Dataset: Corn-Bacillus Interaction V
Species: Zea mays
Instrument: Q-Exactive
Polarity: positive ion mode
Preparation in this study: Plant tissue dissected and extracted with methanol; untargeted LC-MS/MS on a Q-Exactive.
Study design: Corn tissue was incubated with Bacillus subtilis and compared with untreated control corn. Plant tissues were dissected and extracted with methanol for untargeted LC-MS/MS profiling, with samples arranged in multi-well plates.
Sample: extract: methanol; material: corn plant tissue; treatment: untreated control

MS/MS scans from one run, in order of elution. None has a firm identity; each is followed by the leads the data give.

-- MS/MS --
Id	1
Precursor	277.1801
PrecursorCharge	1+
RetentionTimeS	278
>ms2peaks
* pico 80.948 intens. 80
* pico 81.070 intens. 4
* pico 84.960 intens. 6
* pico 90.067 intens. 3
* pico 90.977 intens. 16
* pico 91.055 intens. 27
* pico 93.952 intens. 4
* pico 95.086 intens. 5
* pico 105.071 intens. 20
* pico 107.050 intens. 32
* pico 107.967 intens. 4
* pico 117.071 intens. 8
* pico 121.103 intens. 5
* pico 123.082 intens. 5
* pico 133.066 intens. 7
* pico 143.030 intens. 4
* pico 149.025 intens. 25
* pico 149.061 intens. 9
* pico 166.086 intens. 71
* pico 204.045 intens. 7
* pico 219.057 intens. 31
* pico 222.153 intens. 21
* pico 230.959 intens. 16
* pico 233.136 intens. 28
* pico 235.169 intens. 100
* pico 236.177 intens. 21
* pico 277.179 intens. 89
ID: Composition C17H25O3+; not identified further. This scan alone may not settle the call.

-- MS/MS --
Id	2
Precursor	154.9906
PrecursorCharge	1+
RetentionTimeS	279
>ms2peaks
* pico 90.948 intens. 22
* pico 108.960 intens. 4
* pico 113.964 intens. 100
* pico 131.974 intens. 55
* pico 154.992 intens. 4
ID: Likely inorganic or metal-containing ion. (p = 0.80)

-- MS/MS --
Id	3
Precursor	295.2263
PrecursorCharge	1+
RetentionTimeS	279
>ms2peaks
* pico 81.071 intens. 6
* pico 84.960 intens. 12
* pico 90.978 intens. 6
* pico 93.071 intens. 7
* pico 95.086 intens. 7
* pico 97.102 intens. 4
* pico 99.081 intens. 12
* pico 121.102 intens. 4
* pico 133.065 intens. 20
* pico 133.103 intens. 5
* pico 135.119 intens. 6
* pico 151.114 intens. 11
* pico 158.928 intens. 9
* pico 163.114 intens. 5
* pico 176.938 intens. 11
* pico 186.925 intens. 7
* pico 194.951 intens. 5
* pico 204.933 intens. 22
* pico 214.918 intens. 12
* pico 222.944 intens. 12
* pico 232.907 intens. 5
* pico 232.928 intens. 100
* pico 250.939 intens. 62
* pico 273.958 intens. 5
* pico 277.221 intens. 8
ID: Tentative composition C18H31O3+. This scan alone may not settle the call. Much of the strong signal is not assigned to this ion.

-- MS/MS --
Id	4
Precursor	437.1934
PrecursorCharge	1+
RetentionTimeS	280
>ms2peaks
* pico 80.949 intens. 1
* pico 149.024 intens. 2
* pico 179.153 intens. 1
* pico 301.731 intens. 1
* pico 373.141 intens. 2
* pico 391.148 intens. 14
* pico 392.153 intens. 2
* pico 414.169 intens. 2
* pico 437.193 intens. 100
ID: Tentative composition C24H30NaO6+. This scan alone may not settle the call.

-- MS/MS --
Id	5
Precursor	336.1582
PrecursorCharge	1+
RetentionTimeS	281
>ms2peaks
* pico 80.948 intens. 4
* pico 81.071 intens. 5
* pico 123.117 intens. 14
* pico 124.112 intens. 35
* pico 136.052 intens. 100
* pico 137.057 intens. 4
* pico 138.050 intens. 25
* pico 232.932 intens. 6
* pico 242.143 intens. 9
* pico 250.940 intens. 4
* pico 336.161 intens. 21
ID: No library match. No confident formula. By mass alone: 124.112 C8H14N+, 123.117 C9H15+, 81.071 C6H9+.

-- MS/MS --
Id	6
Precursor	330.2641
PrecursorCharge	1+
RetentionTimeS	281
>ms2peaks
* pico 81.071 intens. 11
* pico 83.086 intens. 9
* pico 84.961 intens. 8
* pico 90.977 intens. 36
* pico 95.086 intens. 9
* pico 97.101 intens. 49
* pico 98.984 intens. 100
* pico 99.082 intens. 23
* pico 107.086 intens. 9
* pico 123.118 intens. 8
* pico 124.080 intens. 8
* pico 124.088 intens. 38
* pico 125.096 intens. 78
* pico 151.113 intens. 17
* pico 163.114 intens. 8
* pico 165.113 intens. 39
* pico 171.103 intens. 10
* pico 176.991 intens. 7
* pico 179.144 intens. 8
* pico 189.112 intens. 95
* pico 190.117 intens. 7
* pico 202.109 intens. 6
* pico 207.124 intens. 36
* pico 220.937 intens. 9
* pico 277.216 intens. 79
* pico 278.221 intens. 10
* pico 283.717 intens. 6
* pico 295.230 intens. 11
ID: Ion C18H36NO4+, likely [M+NH4]+ of C18H32O4; structure open. (p = 0.82).
Peaks: 81.071 = C6H9+; 83.086 = C6H11+; 95.086 = C7H11+; 97.101 = C7H13+; 99.082 = C6H11O+; 107.086 = C8H11+; 123.118 = C9H15+; 125.096 = C8H13O+; 189.112 = C9H17O4+; 202.109 = C9H16NO4+; 277.216 = C18H29O2+ (loss of 2 H2O + NH3)

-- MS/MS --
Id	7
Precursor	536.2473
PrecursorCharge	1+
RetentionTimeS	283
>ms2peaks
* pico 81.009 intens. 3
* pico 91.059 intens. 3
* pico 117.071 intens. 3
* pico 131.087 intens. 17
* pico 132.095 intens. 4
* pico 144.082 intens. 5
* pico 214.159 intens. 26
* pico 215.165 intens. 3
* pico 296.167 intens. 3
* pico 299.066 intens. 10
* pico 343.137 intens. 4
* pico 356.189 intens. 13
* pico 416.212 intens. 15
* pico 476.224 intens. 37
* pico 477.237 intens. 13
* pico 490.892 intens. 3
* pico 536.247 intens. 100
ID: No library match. No confident formula. Precursor loses C2H4O2 to 476.224. By mass alone: 144.082 C10H10N+, 117.071 C9H9+.

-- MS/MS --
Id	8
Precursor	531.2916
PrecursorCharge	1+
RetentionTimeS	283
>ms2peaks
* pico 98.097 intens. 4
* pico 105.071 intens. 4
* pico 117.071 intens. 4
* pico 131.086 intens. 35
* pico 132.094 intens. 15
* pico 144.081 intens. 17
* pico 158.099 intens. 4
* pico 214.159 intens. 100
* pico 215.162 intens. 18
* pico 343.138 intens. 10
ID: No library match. No confident formula. By mass alone: 144.081 C10H10N+, 131.086 C10H11+.
